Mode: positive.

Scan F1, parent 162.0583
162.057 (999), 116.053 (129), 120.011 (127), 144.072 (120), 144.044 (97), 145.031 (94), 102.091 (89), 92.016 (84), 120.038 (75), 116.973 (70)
Ion C6H12NO2S+, likely [M+H]+ of C6H11NO2S; structure open. Eluted at 39 s.

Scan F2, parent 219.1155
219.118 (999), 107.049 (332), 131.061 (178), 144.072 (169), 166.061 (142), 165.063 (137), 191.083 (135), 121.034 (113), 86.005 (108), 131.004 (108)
Neutral losses: C2H4 to 191.083. Eluted at 42 s.

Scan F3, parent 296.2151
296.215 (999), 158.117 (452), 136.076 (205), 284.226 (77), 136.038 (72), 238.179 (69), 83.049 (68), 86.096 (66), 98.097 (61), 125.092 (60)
Fragments with one fitting formula: 98.097 C6H12N+, 86.096 C5H12N+. Eluted at 47 s.

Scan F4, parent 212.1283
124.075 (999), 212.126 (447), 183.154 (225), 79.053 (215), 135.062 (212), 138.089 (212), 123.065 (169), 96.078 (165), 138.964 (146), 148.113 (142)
Composition C11H18NO3+; not identified further. Eluted at 50 s.

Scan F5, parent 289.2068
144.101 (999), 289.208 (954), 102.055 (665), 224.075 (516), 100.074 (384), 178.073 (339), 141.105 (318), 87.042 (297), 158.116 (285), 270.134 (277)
Not annotated. Eluted at 54 s.

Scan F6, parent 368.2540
83.049 (999, C5H7O+), 158.119 (655), 115.075 (435, C6H11O2+), 127.076 (256), 368.254 (187, precursor), 116.070 (179, C5H10NO2+), 98.096 (160, C6H12N+), 116.106 (151, C6H14NO+), 121.102 (119), 86.097 (101, C5H12N+)
Best ion formula, uncertain: C19H34N3O4+. Confidence 0.54. Eluted at 55 s.

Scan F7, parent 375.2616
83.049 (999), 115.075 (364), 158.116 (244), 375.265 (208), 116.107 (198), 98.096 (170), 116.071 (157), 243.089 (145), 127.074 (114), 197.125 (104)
Ranked ion formulas (unconfirmed): C22H35N2O3+ 0.10. Fragments with one fitting formula: 116.107 C6H14NO+, 116.071 C5H10NO2+, 98.096 C6H12N+. Eluted at 56 s.

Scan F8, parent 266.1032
130.050 (999, C5H8NO3+), 91.055 (412), 84.044 (387, C4H6NO+), 148.062 (229), 102.055 (138, C4H8NO2+), 74.958 (100), 131.034 (90, C5H7O4+), 248.055 (87), 140.000 (82), 112.051 (78)
Ion C13H16NO5+, likely [M+H]+ of C13H15NO5; structure open. Confidence 0.82. Eluted at 58 s.
Candidates for C13H15NO5 [M+H]+, with the chance of each: N-Phenylacetylglutamic acid, O=C(O)CCC(NC(=O)Cc1ccccc1)C(=O)O 23%; something else 77%

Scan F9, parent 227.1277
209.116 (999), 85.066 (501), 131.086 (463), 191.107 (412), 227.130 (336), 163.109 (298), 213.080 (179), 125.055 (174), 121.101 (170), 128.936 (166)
Ion C12H19O4+, likely [M+H]+ of C12H18O4; structure open. Much of the strong signal is not assigned to this ion. Eluted at 59 s.

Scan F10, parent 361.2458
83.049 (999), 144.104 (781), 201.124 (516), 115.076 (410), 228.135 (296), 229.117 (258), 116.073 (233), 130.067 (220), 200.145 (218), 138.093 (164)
Fragments with one fitting formula: 115.076 C6H11O2+. Eluted at 60 s.

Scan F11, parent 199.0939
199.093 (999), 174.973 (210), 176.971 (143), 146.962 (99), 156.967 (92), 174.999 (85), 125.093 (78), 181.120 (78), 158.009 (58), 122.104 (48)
Neutral losses: C2H2O3 to 125.093. Eluted at 70 s.

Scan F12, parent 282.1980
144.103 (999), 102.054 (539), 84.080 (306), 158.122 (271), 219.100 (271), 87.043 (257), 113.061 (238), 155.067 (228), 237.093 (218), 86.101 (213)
Fragments with one fitting formula: 84.080 C5H10N+. Eluted at 70 s.

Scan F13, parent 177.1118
103.039 (999, C4H7O3+), 121.050 (203, C4H9O4+), 174.983 (96), 75.044 (87, C3H7O2+), 153.954 (58), 168.015 (51), 104.040 (50), 117.935 (49), 95.084 (44), 146.963 (44)
Ion C8H17O4+, likely [M+H]+ of C8H16O4; structure open. This scan alone may not settle the call. Confidence 0.79. Eluted at 75 s.
Candidates for C8H16O4 [M+H]+, with the chance of each: (2-butoxyethoxy)acetic acid, CCCCOCCOCC(=O)O 13%; something else 87%

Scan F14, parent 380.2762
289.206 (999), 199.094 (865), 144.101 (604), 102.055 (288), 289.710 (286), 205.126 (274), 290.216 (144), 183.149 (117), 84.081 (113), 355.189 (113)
Best ion formula, uncertain: C22H38NO4+. This scan alone may not settle the call. Eluted at 81 s.

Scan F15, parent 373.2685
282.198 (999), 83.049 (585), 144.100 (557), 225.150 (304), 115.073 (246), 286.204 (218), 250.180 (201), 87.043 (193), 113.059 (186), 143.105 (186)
Fragments with one fitting formula: 87.043 C4H7O2+, 83.049 C5H7O+. Eluted at 89 s.

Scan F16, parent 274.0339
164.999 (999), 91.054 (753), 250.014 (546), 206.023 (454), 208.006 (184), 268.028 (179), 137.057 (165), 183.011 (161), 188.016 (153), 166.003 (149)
Reads as iron adduct ion (FeC7H17NO5Na+). Confidence 0.70. Eluted at 100 s.

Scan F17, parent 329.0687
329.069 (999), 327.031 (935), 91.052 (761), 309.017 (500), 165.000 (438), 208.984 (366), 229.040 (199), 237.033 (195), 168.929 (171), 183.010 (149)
Neutral losses: C6H10O4 to 183.010. Eluted at 101 s.

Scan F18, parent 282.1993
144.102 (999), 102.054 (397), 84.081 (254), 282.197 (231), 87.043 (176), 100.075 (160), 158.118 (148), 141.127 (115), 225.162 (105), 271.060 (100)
Fragments with one fitting formula: 84.081 C5H10N+. Eluted at 102 s.

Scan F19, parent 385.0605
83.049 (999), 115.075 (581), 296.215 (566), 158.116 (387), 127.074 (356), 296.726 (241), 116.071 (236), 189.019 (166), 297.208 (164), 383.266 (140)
Fragments with one fitting formula: 116.071 C5H10NO2+. Eluted at 106 s.

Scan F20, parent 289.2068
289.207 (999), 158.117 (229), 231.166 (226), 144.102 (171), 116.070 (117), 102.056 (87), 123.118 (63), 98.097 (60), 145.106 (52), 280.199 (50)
Fragments with one fitting formula: 123.118 C9H15+, 98.097 C6H12N+. Eluted at 120 s.

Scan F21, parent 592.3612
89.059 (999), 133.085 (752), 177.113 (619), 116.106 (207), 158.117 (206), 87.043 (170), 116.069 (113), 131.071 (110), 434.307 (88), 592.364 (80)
[M+H]+ of C26H54O14; best candidate, uncertain: HO-PEG13-OH, OCCOCCOCCOCCOCCOCCOCCOCCOCCOCCOCCOCCOCCO. What was isolated is the M+1 isotope of that ion. Confidence 0.69. Eluted at 127 s.

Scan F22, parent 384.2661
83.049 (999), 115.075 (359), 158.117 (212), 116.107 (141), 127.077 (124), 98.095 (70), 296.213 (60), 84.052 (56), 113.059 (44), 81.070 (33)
Ranked ion formulas (unconfirmed): C21H39NO3P+ 0.10. Fragments with one fitting formula: 98.095 C6H12N+. Eluted at 132 s.

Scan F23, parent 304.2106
83.049 (999, C5H7O+), 158.116 (845, C8H16NO2+), 130.064 (252, C9H8N+), 116.106 (230, C6H14NO+), 292.210 (221), 304.210 (183, precursor), 89.060 (131, C4H9O2+), 143.078 (121), 116.071 (111, C5H10NO2+), 212.206 (102)
Best ion formula, uncertain: C15H30NO5+. Confidence 0.53. Eluted at 132 s.

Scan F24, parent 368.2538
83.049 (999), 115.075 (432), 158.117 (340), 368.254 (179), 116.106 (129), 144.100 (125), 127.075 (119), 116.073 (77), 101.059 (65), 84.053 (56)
Ranked ion formulas (unconfirmed): C19H34N3O4+ 0.38. Eluted at 135 s.

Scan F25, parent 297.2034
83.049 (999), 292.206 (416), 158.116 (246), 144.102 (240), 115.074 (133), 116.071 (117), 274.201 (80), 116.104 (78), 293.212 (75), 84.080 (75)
Fragments with one fitting formula: 84.080 C5H10N+. Eluted at 142 s.

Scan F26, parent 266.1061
266.107 (999, precursor), 182.049 (454, C6H8N5S+ from *Nc1nc(SC)nc2nc[nH]c12), 134.047 (131, C7H6N2O+•), 248.096 (128, C11H14N5S+), 165.022 (75, C6H5N4S+ from *c1nc(SC)nc2nc[nH]c12), 149.993 (52), 152.059 (52), 131.088 (50), 183.054 (49), 167.031 (41)
Likely CSc1nc(NCC=C(C)CO)c2[nH]cnc2n1 (C11H15N5OS, [M+H]+). Likely class: Imidazopyrimidines. Confidence 0.70. Eluted at 143 s.
Candidates for C11H15N5OS [M+H]+, with the chance of each: CSc1nc(NCC=C(C)CO)c2[nH]cnc2n1 70%; something else 30%

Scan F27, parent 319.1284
283.106 (999, C16H15N2O3+), 301.118 (534, C16H17N2O4+), 241.099 (497), 256.096 (288, C15H14NO3+), 159.090 (234), 285.123 (215), 255.117 (207), 198.079 (202, C12H10N2O+•), 240.096 (179), 242.098 (177)
Ion C16H19N2O5+, likely [M+H]+ of C16H18N2O5; structure open. Confidence 0.78. Eluted at 143 s.

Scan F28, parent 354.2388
83.049 (999, C5H7O+), 115.074 (256, C6H11O2+), 144.101 (87, C7H14NO2+), 127.075 (77, C7H11O2+), 130.085 (68, C6H12NO2+), 116.110 (63), 88.040 (55, C3H6NO2+), 89.060 (51), 139.114 (50), 172.133 (49, C9H18NO2+)
Best ion formula, uncertain: C18H32N3O4+. Confidence 0.73. Eluted at 147 s.

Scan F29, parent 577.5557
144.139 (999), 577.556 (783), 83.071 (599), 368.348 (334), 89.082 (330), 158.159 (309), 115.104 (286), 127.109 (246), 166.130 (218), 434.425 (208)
Unassigned. Eluted at 151 s.

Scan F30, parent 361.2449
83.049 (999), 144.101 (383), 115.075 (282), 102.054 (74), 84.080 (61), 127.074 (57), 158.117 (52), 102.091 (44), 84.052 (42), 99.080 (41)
Ranked ion formulas (unconfirmed): C16H33N4O5+ 0.35. Fragments with one fitting formula: 102.054 C4H8NO2+, 84.080 C5H10N+. Eluted at 152 s.

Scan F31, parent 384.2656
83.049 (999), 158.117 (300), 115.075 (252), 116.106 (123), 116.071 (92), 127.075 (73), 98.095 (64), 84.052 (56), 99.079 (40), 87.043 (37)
Ranked ion formulas (unconfirmed): C21H39NO3P+ 0.10. Fragments with one fitting formula: 116.071 C5H10NO2+, 98.095 C6H12N+. Eluted at 152 s.

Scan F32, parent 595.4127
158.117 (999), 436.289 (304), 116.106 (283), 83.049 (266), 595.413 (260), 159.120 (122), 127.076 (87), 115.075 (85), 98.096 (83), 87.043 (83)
Fragments with one fitting formula: 127.076 C7H11O2+, 98.096 C6H12N+, 87.043 C4H7O2+. Eluted at 152 s.

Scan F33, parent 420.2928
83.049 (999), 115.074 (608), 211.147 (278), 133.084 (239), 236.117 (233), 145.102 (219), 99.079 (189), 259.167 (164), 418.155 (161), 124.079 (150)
Fragments with one fitting formula: 145.102 C11H13+, 83.049 C5H7O+. Eluted at 162 s.

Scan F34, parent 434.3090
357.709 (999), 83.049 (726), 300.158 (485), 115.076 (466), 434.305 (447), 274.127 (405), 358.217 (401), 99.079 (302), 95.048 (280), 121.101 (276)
Fragments with one fitting formula: 121.101 C9H13+. Eluted at 162 s.

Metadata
Species: Homo sapiens
Mass spectrometer: maXis
Preparation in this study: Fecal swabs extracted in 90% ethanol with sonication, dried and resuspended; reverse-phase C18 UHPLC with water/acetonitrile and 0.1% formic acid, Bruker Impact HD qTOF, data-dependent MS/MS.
Extract: 90% ethanol
Material: feces (swab extract)
Title: AMG 500 09202016
